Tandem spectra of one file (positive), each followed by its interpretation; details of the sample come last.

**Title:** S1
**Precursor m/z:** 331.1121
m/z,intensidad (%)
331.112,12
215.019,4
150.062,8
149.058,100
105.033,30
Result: C16H20NaO6+; most likely C16H20O6 as [M+Na]+. No structure assigned. Observed at 4.8 min.
Structure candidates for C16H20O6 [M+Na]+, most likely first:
  2-[2-(2-prop-2-enoyloxyethoxy)ethoxy]ethyl benzoate, C=CC(=O)OCCOCCOCCOC(=O)c1ccccc1, p=0.09
  CCOC(=O)CC1(C2(c3ccccc3)OCCO2)OCCO1, p=0.08
  not listed, p=0.83

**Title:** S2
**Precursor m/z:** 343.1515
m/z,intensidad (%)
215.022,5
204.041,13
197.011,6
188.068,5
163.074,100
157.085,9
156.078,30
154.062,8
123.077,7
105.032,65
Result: Composition C20H23O5+; not identified further. This scan alone may not settle the call. Observed at 4.9 min.
Peak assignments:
  105.032: C7H5O+
  157.085: C8H13O3+

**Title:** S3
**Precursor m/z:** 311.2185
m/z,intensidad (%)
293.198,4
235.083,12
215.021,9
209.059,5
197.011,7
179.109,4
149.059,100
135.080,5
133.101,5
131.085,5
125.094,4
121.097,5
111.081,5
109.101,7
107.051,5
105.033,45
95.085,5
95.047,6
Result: C18H31O4+; most likely C18H30O4 as [M+H]+. No structure assigned. Observed at 4.9 min.
Peak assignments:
  95.085: C7H11+
  105.033: C7H5O+
  109.101: C8H13+
  111.081: C7H11O+
  131.085: C10H11+
  133.101: C10H13+
  135.080: C9H11O+
  149.059: C9H9O2+
  179.109: C11H15O2+

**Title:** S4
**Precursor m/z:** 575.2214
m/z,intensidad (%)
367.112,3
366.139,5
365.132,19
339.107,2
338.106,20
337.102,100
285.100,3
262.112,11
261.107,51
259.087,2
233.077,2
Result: Tentative composition C31H36NaO9+. Observed at 5.0 min.
Peak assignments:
  261.107: C13H18NaO4+
  337.102: C18H18NaO5+
  365.132: C20H22NaO5+

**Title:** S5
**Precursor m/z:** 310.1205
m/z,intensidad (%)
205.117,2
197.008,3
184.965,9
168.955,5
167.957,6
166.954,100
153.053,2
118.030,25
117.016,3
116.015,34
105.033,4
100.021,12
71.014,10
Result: Tentative composition C12H25NO4PS+. Observed at 5.0 min.

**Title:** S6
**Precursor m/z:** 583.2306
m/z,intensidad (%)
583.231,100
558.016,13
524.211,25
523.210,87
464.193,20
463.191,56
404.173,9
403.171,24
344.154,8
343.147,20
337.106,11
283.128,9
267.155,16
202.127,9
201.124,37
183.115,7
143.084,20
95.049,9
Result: C26H40NaO13+; most likely C26H40O13 as [M+Na]+. No structure assigned. Observed at 5.0 min.
Peak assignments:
  95.049: C6H7O+
  201.124: C12H18NaO+
  267.155: C13H24NaO4+
  283.128: C16H20NaO3+
  403.171: C20H28NaO7+
  463.191: C22H32NaO9+
  523.210: C24H36NaO11+
  583.231: C26H40NaO13+ precursor

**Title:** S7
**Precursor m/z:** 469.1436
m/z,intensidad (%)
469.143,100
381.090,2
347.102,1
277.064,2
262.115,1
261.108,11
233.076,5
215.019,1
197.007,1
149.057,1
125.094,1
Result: C23H26NaO9+; most likely C23H26O9 as [M+Na]+. No structure assigned. This scan alone may not settle the call. Observed at 5.1 min.
Peak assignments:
  125.094: C6H14NaO+
  149.057: C7H10NaO2+
  261.108: C13H18NaO4+
  469.143: C23H26NaO9+ precursor
Structure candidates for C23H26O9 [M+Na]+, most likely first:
  O=C(OCCOCCOC(=O)c1ccccc1C(=O)OCCOCCO)c1ccccc1 (in silico), p=0.16
  not listed, p=0.84

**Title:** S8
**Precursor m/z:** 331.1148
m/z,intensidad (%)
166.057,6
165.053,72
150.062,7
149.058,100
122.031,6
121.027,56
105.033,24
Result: C18H19O6+; most likely C18H18O6 as [M+H]+. No structure assigned. Class: Benzene and substituted derivatives. Observed at 5.1 min.
Peak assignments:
  105.033: C7H5O+
  121.027: C7H5O2+
  149.058: C9H9O2+
Structure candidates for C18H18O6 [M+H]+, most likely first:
  O=C(OCCOCCOC(=O)c1ccc(O)cc1)c1ccccc1 (in silico), p=0.16
  O=C(OCCOCCOC(=O)c1ccccc1O)c1ccccc1 (in silico), p=0.03
  not listed, p=0.81

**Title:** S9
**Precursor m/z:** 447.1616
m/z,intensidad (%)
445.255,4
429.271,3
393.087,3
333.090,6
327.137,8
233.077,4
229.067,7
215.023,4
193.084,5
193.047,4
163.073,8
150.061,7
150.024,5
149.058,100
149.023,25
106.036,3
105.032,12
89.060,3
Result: Tentative composition C23H27O9+. Another ion of the same compound would help confirm this. Some main peaks are unassigned, so the spectrum may be mixed. Observed at 5.1 min.

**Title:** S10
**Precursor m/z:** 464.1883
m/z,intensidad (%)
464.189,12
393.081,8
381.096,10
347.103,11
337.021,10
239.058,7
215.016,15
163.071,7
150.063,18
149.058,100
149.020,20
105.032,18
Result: Tentative composition C23H30NO9+. This scan alone may not settle the call. Some main peaks are unassigned, so the spectrum may be mixed. Observed at 5.2 min.

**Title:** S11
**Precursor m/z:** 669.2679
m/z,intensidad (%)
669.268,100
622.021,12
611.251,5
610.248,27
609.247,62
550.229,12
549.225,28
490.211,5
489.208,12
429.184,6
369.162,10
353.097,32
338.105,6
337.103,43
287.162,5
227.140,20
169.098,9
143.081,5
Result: Tentative composition C30H46NaO15+. This scan alone may not settle the call. Observed at 5.3 min.
Peak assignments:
  227.140: C14H20NaO+
  489.208: C24H34NaO9+
  549.225: C24H37O14+
  609.247: C28H42NaO13+
  669.268: C30H46NaO15+ precursor

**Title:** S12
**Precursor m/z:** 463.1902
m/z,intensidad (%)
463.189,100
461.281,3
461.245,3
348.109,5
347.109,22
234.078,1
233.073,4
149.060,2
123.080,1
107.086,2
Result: C22H32NaO9+; most likely C22H32O9 as [M+Na]+. No structure assigned. Observed at 5.3 min.
Peak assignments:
  107.086: C8H11+
  149.060: C9H9O2+
  347.109: C16H20NaO7+

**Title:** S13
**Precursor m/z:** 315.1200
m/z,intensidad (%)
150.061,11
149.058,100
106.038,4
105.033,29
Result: Tentative composition C18H19O5+. This scan alone may not settle the call. Some main peaks are unassigned, so the spectrum may be mixed. Observed at 5.3 min.

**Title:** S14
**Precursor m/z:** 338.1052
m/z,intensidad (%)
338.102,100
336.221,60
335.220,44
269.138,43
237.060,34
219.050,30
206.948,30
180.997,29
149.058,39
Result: Tentative composition C18H18NaO5+. The selected precursor is its M+1 isotope peak. Observed at 5.4 min.

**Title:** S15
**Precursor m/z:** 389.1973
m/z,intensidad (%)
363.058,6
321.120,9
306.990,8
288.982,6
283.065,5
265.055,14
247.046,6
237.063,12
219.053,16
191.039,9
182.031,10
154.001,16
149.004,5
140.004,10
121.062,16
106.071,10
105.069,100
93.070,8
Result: Tentative composition C22H29O6+. Observed at 5.4 min.
Peak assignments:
  93.070: C7H9+
  105.069: C8H9+

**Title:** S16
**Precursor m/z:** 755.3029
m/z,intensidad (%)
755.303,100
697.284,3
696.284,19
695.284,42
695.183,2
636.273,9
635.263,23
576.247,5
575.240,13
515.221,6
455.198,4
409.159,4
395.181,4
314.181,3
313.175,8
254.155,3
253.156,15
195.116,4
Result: Mass differences fit C2H4O2 to 695.284, C6H12O6 to 575.240. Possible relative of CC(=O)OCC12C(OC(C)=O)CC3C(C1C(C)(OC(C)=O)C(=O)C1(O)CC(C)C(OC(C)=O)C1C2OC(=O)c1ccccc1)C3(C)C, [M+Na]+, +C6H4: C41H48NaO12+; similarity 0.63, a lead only. Observed at 5.5 min.

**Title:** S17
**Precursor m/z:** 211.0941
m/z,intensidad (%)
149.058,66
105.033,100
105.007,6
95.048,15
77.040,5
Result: Tentative composition C11H15O4+. This scan alone may not settle the call. Observed at 5.6 min.
Peak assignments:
  77.040: C6H5+
  95.048: C6H7O+
  105.033: C7H5O+
Structure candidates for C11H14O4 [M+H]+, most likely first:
  2-(2-Hydroxyethoxy)ethyl benzoate, O=C(OCCOCCO)c1ccccc1, p=0.43
  not listed, p=0.57

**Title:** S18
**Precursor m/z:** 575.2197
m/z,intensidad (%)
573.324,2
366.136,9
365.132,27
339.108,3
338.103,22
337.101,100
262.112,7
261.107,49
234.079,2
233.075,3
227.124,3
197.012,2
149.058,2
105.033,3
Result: Tentative composition C31H36NaO9+. Some main peaks are unassigned, so the spectrum may be mixed. Observed at 5.7 min.

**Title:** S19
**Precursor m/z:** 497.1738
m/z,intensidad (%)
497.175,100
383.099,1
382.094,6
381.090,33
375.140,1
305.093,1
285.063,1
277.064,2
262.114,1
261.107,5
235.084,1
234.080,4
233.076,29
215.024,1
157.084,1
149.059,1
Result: Composition C25H30NaO9+; not identified further. This scan alone may not settle the call. Observed at 5.7 min.

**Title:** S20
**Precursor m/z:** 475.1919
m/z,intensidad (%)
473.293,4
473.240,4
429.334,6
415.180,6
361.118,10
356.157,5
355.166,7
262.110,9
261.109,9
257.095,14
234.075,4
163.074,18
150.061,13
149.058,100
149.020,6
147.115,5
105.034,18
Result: C25H31O9+; most likely C25H30O9 as [M+H]+. No structure assigned. Another ion of the same compound would help confirm this. Observed at 5.7 min.
Peak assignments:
  105.034: C7H5O+
  147.115: C11H15+
  149.058: C9H9O2+
  163.074: C10H11O2+
  257.095: C19H13O+
  415.180: C23H27O7+

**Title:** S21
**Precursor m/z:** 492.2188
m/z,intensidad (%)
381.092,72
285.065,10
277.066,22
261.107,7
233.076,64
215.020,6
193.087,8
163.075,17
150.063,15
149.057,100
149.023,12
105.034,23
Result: Tentative composition C25H34NO9+. Another ion of the same compound would help confirm this. Some main peaks are unassigned, so the spectrum may be mixed. Observed at 5.7 min.

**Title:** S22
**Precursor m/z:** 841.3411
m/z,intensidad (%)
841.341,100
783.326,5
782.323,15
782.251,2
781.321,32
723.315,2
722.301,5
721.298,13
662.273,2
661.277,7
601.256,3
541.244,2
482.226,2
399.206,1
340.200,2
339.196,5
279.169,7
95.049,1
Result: Mass differences fit C2H4O2 to 781.321, C6H12O6 to 661.277. Observed at 5.7 min.

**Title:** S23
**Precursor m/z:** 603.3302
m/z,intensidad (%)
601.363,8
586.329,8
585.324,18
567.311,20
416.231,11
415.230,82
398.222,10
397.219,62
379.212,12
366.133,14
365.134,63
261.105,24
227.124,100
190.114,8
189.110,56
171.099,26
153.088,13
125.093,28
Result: Tentative composition C30H49O12+. The selected precursor is its M+2 isotope peak. Observed at 5.8 min.

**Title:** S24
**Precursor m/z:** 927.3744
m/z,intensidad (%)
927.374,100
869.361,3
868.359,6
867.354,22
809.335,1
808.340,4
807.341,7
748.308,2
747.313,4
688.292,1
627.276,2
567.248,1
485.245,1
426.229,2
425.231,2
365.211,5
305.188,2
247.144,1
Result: Mass differences fit C2H4O2 to 867.354, C6H12O6 to 747.313. Observed at 5.9 min.

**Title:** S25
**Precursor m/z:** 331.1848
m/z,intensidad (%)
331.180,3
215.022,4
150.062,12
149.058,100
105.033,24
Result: Tentatively 2-(2-heptoxyethoxy)ethyl benzoate, CCCCCCCOCCOCCOC(=O)c1ccccc1 (C18H28O4, [M+Na]+). Observed at 5.9 min.
Structure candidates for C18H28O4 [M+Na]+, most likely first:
  2-(2-heptoxyethoxy)ethyl benzoate, CCCCCCCOCCOCCOC(=O)c1ccccc1, p=0.57
  not listed, p=0.43

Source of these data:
Organism or sample type: Homo sapiens
Mass spectrometer: maXis
Preparation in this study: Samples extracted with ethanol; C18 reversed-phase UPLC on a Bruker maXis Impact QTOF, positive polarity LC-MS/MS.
Run details: method: C18 RP-UPLC maXis Impact positive mode; clinical group: healthy late preterm infant; material: skin swab
